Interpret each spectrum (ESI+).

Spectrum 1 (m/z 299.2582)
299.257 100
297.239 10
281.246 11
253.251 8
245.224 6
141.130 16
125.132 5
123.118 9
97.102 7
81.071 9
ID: Fragments with one fitting formula: 125.132 C9H17+, 97.102 C7H13+. Retention 528 s.

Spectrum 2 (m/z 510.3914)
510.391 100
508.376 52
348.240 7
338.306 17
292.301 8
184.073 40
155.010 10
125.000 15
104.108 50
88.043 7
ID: Ion formula C26H57NO6P+; adduct and structure open. Retention 528 s.

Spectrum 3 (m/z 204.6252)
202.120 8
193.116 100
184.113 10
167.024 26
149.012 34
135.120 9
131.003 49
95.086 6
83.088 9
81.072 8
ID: No confident match or formula. Retention 530 s.

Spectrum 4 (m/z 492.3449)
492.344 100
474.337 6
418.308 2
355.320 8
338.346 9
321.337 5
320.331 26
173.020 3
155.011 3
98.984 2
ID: Probably LPE O-20:2, C25H50NO6P, as [M+H]+. Retention 531 s.
Peaks:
  98.984 H4O4P+
  155.011 C3H8O5P+
  320.331 C22H42N+
  418.308 C22H45NO4P+ (C3H6O2 lost)
  474.337 C25H49NO5P+ (H2O lost)
  492.344 C25H51NO6P+ (precursor)

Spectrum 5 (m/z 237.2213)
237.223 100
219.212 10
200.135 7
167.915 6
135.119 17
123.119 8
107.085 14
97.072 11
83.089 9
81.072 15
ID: Ion formula C16H29O+; adduct and structure open. Retention 533 s.

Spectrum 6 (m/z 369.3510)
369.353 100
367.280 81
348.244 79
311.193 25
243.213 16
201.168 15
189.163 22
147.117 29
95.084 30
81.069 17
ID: Ion formula probably C27H45+. A better scan would help confirm this. Much of the strong signal is not assigned to this ion. Retention 534 s.

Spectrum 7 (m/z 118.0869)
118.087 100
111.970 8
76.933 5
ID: Ion formula C5H12NO2+; adduct and structure open. A better scan would help confirm this. Retention 535 s.

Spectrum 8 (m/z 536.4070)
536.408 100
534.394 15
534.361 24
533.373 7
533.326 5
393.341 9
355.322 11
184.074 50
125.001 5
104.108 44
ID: Tentatively the lipid LPC O-20:1 (C28H58NO6P, [M+H]+). Retention 536 s.
Peaks:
  104.108 C5H14NO+
  125.001 C2H6O4P+
  184.074 C5H15NO4P+
  355.322 C22H43O3+
  536.408 C28H59NO6P+ (precursor)

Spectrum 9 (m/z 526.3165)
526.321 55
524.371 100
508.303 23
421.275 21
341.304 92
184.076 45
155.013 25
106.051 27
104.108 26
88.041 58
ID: Fragments with one fitting formula: 106.051 C3H8NO3+. Retention 537 s.

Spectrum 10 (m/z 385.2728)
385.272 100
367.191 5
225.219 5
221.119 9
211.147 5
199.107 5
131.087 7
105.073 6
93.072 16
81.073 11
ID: Unknown. Retention 538 s.

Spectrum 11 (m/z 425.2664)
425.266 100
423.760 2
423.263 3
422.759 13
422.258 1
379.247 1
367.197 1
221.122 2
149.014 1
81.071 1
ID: Ion formula probably C20H42O7P+. A better scan would help confirm this. Retention 539 s.

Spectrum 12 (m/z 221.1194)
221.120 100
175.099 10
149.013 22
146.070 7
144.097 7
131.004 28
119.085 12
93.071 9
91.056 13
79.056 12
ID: Fragments with one fitting formula: 93.071 C7H9+. Retention 539 s.

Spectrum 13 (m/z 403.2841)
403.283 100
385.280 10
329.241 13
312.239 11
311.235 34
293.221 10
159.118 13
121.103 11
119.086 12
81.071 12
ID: Fragments with one fitting formula: 159.118 C12H15+, 119.086 C9H11+. Retention 539 s.

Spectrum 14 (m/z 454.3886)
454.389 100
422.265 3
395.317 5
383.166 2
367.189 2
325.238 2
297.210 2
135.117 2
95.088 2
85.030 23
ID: Ion formula probably C27H52NO4+. Retention 539 s.

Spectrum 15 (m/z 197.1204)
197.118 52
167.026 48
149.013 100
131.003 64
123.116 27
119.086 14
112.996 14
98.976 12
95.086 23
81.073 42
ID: Unknown. Retention 546 s.

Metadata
Organism or sample type: Mus musculus
Instrument: maXis
Strain: C57Bl/6
Treatment: high-fat diet
Method: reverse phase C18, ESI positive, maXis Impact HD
Health: NASH, obesity, HCC
Extract: ethanol-water (9:1)
Genotype: wild type
Material: feces
Antibiotics: none
Time: 11 months
Project: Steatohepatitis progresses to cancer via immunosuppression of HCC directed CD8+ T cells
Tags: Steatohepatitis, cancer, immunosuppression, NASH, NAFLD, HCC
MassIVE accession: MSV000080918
